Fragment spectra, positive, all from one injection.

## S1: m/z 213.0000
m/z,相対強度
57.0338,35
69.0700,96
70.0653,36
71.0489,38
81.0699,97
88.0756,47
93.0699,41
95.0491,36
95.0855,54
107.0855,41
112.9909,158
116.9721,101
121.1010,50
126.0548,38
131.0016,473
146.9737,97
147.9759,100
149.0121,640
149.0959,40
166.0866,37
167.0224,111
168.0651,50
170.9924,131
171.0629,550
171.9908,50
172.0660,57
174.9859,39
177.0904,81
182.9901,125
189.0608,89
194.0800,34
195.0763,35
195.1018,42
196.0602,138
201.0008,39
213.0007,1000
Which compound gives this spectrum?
Neutral losses: CH2O to 182.9901. Fragments with one fitting formula: 57.0338 C3H5O+. No confident formula. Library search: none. Retention time: 61 s.

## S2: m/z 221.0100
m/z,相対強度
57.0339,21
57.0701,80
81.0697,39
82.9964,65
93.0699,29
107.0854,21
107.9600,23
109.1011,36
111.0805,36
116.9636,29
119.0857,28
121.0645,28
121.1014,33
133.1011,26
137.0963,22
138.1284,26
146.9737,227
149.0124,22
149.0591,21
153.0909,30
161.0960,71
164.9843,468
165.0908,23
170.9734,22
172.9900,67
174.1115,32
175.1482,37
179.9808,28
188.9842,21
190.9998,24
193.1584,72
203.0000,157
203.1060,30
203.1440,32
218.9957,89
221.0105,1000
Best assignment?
Probably not a sample metabolite as such: iron adduct ion, FeC6H13O5+. Retention time: 55 s.

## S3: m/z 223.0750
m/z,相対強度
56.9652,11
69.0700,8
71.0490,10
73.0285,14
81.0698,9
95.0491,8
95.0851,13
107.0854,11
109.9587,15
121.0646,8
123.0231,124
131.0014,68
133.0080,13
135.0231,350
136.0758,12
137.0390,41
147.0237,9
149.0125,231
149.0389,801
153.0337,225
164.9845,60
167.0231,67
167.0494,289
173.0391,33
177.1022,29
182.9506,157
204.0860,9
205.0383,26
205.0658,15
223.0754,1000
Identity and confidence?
Tentative composition C10H16NaO2S+. This ion alone may not settle the call. Retention time: 59 s.

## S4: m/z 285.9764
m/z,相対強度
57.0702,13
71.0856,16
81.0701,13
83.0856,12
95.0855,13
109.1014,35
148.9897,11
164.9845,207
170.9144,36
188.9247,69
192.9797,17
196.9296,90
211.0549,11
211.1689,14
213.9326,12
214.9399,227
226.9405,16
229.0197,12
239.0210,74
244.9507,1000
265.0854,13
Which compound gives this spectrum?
Likely inorganic or metal-containing ion. Retention time: 49 s.

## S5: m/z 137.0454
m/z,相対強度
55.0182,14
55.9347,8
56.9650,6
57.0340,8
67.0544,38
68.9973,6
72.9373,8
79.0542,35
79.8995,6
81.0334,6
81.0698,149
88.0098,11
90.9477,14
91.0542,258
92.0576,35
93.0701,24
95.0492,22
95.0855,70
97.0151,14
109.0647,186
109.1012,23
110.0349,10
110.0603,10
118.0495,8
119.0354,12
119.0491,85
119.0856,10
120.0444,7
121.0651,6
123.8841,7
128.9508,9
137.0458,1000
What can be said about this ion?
Fragments: 119.0354 C5H3N4+, 55.0182 C3H3O+. The ion is C5H5N4O+. Retention time: 60 s.

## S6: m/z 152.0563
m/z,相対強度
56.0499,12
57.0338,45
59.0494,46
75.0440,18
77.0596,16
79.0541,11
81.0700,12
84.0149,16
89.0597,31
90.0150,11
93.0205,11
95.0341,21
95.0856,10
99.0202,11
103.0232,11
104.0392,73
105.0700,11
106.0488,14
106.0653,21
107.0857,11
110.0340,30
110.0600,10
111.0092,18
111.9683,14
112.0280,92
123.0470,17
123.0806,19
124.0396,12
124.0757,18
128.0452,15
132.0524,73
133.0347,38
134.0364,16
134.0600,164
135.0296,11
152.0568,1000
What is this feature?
Tentative composition C5H6N5O+. Retention time: 56 s.

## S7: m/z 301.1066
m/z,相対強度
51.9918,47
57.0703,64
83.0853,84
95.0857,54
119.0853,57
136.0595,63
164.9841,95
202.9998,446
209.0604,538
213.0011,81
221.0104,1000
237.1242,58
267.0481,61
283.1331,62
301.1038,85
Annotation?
Fragments with one fitting formula: 119.0853 C9H11+, 83.0853 C6H11+, 57.0703 C4H9+. No confident formula. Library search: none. Retention time: 50 s.

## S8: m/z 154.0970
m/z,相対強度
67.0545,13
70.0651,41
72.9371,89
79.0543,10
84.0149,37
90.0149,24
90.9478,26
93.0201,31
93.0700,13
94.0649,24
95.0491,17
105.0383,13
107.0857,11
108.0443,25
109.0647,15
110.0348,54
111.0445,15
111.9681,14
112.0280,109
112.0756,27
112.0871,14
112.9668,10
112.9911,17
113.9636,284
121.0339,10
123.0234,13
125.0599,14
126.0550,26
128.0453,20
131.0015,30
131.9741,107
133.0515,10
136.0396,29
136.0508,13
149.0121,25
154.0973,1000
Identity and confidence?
The ion is C7H12N3O+. A better scan would help confirm this. Retention time: 57 s.

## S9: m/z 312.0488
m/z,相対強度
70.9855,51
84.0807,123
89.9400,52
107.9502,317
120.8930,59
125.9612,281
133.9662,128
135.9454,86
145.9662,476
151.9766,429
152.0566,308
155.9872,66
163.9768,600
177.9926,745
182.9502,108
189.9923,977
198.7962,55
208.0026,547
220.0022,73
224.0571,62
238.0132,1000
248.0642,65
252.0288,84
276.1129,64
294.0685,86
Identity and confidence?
Probably not a sample metabolite as such: iron adduct ion, FeC9H20O8+. Retention time: 56 s.

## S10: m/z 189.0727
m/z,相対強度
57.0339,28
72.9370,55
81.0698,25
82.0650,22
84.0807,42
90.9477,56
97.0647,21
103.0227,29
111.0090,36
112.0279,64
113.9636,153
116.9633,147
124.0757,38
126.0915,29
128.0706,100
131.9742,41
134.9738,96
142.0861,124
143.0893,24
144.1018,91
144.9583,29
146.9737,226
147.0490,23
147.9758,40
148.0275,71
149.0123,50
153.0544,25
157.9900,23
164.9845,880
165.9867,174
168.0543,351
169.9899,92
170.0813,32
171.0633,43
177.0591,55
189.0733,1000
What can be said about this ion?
The ion is C6H14NaO5+. This ion alone may not settle the call. Some main peaks are unassigned, so the spectrum may be mixed. Retention time: 58 s.

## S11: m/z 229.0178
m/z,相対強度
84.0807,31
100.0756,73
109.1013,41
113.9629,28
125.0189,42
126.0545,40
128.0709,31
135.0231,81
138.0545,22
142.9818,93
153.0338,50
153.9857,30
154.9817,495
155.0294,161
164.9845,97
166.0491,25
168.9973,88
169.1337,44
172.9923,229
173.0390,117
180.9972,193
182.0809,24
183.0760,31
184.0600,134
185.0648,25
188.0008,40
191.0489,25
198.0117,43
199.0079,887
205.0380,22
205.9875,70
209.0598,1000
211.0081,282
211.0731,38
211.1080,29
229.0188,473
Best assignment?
Neutral losses: H2O to 211.0081, CH2O to 199.0079. No confident formula. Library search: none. Retention time: 56 s.

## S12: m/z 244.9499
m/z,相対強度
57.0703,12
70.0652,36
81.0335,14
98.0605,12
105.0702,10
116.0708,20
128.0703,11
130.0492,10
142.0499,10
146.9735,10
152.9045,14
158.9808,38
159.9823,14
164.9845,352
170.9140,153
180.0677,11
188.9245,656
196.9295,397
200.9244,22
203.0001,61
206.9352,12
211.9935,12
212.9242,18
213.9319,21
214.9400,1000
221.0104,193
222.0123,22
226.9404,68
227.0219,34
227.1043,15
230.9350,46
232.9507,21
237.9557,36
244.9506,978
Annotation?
Likely inorganic or metal-containing ion. Retention time: 53 s.

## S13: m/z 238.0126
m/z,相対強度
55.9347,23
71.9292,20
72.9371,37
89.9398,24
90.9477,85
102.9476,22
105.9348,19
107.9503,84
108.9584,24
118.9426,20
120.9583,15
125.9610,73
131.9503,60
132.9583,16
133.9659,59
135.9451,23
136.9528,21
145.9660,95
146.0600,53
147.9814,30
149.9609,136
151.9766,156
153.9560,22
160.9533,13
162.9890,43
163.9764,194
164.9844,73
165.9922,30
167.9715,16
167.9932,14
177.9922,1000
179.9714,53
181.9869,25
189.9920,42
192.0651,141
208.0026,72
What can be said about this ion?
Likely inorganic or metal-containing ion. Retention time: 58 s.

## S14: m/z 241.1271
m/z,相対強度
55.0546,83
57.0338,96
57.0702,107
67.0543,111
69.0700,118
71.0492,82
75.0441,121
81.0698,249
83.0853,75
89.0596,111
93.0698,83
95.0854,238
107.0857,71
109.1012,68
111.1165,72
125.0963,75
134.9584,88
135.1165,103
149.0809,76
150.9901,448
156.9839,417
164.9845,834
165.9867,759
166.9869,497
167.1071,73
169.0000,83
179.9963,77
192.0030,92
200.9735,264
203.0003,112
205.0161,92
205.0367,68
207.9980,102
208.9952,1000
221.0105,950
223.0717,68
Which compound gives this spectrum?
C9H21O7+; most likely C9H20O7 as [M+H]+. No structure assigned. Some main peaks are unassigned, so the spectrum may be mixed. Retention time: 61 s.

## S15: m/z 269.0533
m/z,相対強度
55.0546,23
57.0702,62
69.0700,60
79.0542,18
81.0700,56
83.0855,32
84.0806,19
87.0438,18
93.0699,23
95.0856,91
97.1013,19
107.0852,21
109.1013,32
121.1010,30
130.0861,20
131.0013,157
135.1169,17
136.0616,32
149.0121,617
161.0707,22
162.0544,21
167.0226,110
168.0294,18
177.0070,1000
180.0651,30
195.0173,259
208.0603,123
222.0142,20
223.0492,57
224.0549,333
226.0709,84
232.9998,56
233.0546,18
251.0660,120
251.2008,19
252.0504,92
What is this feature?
Probably not a sample metabolite as such: calcium adduct ion, CaC8H16NO5Na+. Retention time: 55 s.

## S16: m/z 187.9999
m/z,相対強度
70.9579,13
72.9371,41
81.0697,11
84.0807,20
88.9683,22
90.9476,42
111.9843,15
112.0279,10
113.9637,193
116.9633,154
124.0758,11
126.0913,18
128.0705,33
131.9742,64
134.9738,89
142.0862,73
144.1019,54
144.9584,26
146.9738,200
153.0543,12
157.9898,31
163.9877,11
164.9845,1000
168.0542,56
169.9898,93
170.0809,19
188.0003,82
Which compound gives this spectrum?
Likely inorganic or metal-containing ion. Retention time: 59 s.

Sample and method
Source: Equus quagga boehmi
Instrument: Q Exactive
Study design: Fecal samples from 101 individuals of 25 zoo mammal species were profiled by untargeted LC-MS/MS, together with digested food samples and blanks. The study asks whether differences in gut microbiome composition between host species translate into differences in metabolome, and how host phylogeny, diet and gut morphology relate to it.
Sample metadata: extract: 50% methanol; material: feces; method: LC-MS/MS, Q Exactive, DDA
Data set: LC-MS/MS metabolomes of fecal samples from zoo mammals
Keywords: Feces
MassIVE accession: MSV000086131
